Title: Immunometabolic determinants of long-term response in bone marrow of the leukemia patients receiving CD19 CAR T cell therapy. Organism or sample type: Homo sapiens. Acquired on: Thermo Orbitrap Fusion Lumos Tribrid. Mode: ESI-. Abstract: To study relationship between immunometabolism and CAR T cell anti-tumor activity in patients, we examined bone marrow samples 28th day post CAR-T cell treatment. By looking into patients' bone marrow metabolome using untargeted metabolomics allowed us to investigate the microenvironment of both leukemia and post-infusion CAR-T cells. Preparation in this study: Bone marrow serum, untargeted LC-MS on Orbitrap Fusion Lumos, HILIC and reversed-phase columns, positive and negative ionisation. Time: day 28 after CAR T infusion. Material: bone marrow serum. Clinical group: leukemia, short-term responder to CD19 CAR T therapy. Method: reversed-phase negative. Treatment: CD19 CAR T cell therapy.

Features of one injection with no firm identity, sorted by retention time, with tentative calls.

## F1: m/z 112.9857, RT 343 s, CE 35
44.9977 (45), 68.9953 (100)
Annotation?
Likely Trifluoroacetic acid, O=C(O)C(F)(F)F (C2HF3O2, [M-H]-). Class: Carboxylic acids and derivatives. (p = 0.81).
Possible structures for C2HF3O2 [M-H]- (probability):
Trifluoroacetic acid, O=C(O)C(F)(F)F (81%)
not listed (19%)
Annotated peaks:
68.9953 CF3- (loss of CO2)

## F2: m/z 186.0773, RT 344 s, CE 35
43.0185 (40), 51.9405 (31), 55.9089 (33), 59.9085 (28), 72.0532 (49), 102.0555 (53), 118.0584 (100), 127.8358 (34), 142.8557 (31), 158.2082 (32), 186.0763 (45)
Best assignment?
Ion formula C8H12NO4-; adduct and structure open. A better scan would help confirm this. Some main peaks are unassigned, so the spectrum may be mixed.

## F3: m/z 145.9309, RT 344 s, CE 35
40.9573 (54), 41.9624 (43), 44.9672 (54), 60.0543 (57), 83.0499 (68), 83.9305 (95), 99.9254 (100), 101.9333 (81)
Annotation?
Likely inorganic or metal-containing ion. (p = 0.65)

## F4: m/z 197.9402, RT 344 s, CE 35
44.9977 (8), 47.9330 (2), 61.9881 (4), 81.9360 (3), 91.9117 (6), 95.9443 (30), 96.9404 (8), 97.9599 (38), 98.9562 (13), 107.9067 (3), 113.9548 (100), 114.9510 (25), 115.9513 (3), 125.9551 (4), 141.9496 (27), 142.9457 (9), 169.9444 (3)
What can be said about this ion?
Likely inorganic or metal-containing ion. (p = 0.80)

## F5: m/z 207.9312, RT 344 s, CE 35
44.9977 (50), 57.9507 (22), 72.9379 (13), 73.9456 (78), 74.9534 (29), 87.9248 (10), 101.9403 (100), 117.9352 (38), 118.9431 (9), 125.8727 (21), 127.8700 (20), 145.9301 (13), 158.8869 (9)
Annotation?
Likely inorganic or metal-containing ion. (p = 0.80)

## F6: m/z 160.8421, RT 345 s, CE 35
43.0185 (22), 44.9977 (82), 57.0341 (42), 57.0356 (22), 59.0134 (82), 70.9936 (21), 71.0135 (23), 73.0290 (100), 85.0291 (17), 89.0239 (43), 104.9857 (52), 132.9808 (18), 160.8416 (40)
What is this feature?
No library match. Formula: undetermined.

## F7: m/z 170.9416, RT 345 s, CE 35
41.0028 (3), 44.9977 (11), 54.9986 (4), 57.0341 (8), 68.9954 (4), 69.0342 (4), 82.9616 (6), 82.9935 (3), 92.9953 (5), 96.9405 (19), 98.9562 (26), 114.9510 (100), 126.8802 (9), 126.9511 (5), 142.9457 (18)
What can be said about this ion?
Likely inorganic or metal-containing ion. (p = 0.80)

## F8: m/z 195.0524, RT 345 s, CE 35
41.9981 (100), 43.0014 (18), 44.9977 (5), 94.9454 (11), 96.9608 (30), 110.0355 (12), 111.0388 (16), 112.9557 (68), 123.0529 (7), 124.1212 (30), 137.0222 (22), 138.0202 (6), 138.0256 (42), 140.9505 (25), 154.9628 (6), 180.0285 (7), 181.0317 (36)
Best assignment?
Ion C7H7N4O3-, likely [M-H]- of C7H8N4O3; structure open. Some main peaks are unassigned, so the spectrum may be mixed.

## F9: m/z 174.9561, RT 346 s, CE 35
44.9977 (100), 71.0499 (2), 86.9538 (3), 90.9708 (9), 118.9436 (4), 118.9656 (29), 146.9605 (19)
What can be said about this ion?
Likely inorganic or metal-containing ion. (p = 0.80)

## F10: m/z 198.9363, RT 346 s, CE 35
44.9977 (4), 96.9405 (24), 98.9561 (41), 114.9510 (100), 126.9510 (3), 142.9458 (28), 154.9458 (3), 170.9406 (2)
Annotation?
Likely inorganic or metal-containing ion. (p = 0.80)

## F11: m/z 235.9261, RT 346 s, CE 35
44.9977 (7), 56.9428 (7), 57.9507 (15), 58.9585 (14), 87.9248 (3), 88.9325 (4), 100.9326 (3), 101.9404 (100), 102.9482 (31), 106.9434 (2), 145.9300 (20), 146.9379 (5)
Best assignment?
Likely inorganic or metal-containing ion. (p = 0.80)

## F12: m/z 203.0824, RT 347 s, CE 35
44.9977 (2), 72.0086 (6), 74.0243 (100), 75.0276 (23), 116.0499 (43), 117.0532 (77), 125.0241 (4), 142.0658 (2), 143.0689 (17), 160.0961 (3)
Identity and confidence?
Ion C11H11N2O2-, likely [M-H]- of C11H12N2O2; structure open. Class: Indoles and derivatives. (p = 1.00).
Possible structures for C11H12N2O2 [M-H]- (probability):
Tryptophan, NC(Cc1c[nH]c2ccccc12)C(=O)O (30%)
not listed (70%)
Annotated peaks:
116.0499 C8H6N- (loss of C3H5NO2)
74.0243 C2H4NO2- (loss of C9H7N)
72.0086 C2H2NO2- (loss of C9H9N)

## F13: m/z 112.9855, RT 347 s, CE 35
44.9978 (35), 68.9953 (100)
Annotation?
Likely Trifluoroacetic acid, O=C(O)C(F)(F)F (C2HF3O2, [M-H]-). Class: Carboxylic acids and derivatives. (p = 0.81).
Possible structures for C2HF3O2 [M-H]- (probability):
Trifluoroacetic acid, O=C(O)C(F)(F)F (81%)
not listed (19%)
Annotated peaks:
68.9953 CF3- (loss of CO2)

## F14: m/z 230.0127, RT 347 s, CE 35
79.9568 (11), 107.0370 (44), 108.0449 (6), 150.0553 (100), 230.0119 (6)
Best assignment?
Likely Paracetamol sulfate, CC(=O)Nc1ccc(OS(=O)(=O)O)cc1 or a close isomer (C8H9NO5S, [M-H]-). (p = 0.82).
Possible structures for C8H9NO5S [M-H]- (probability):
Paracetamol sulfate, CC(=O)Nc1ccc(OS(=O)(=O)O)cc1 (46%)
not listed (54%)
Annotated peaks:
230.0119 C8H8NO5S- precursor
150.0553 C8H8NO2- (loss of SO3)
108.0449 C6H6NO- (loss of C2H2O4S)
107.0370 C6H5NO-•

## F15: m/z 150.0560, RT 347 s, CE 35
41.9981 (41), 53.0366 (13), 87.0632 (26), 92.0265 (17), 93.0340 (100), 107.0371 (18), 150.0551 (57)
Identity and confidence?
Best ion formula, uncertain: C8H8NO2-. The call may need more than this one scan. (p = 0.82).
Annotated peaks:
150.0551 C8H8NO2- precursor
107.0371 C6H5NO-•
93.0340 C6H5O- (loss of C2H3NO)
92.0265 C6H4O-•
41.9981 CNO- (loss of C7H8O)

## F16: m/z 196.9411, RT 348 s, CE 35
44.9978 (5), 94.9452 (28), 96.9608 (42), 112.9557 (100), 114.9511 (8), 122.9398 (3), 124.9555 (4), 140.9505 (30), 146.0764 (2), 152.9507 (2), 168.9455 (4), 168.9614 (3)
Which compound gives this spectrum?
Likely inorganic or metal-containing ion. (p = 0.80)

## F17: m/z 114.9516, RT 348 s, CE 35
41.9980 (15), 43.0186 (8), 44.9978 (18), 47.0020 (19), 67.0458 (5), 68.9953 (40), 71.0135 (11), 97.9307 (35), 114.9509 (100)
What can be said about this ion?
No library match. Formula: undetermined.

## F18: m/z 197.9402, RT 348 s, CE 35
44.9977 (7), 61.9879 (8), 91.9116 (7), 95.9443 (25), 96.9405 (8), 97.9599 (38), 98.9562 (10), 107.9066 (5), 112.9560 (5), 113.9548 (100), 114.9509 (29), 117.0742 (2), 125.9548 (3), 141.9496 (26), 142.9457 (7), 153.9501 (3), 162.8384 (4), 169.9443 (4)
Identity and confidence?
Likely inorganic or metal-containing ion. (p = 0.80)

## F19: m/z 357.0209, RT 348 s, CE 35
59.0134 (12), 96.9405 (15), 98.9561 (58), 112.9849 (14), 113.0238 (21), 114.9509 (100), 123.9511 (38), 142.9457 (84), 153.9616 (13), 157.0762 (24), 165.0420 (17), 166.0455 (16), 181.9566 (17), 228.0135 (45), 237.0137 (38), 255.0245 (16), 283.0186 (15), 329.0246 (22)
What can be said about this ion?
Likely inorganic or metal-containing ion. (p = 0.80)

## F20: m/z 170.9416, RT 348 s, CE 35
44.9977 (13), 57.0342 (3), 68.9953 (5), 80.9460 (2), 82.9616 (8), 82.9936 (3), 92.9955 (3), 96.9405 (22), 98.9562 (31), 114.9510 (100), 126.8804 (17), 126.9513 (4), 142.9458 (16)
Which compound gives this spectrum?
Likely inorganic or metal-containing ion. (p = 0.80)

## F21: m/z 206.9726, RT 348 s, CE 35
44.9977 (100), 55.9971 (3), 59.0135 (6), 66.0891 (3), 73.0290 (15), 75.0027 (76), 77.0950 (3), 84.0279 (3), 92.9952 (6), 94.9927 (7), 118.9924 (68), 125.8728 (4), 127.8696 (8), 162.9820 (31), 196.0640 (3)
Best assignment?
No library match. Formula: undetermined. Mass differences fit CO2 to 162.9820.

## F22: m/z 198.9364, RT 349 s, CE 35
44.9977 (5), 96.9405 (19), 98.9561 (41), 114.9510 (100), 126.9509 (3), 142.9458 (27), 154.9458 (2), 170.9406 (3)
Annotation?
Likely inorganic or metal-containing ion. (p = 0.80)

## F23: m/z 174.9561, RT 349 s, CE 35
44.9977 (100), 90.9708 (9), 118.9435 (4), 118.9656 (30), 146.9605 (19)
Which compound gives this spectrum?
Likely inorganic or metal-containing ion. (p = 0.80)

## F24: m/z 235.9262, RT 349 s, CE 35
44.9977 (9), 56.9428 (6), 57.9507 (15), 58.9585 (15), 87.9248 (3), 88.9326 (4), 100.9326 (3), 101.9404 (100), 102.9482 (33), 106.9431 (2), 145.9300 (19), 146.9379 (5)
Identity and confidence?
Likely inorganic or metal-containing ion. (p = 0.80)

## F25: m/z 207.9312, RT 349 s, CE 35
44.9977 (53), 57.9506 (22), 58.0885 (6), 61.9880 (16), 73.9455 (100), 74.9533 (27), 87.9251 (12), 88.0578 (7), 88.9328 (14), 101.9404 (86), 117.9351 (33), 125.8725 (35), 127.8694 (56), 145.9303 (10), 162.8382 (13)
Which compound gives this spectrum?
Likely inorganic or metal-containing ion. (p = 0.80)
